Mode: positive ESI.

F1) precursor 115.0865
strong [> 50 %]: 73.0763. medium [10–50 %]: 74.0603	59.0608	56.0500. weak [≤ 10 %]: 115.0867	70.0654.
C5H11N2O+; most likely C5H10N2O as [M+H]+. No structure assigned. Elutes at 8.2 min.
Candidates for C5H10N2O [M+H]+, with the chance of each: 0.10 N-(1-aminopropylidene)acetamide, CCC(N)=NC(C)=O; 0.05 N-ethanimidoyl-N-methylacetamide, CC(=N)N(C)C(C)=O; 0.85 something else
Peaks: 115.0867 = precursor; 74.0603 = C3H8NO+ loss of C2H3N; 73.0763 = C3H9N2+ loss of C2H2O; 70.0654 = C4H8N+ loss of CH3NO; 59.0608 = C2H7N2+ loss of C3H4O; 56.0500 = C3H6N+ loss of C2H5NO

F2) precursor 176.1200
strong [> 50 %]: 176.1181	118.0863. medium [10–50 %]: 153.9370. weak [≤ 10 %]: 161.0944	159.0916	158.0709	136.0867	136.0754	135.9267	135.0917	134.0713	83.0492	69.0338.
Likely inorganic or metal-containing ion. A better scan would help confirm this. Elutes at 8.2 min.

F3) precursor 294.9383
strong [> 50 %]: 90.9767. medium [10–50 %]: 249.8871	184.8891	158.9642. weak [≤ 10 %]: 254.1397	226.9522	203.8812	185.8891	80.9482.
Likely inorganic or metal-containing ion. Elutes at 8.2 min.

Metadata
Source given for the study: environmental samples
Mass spectrometer: Q Exactive
Preparation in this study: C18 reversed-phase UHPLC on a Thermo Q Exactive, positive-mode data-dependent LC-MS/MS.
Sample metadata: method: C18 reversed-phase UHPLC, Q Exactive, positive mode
Data set: EMP 500 Metabolomics
MassIVE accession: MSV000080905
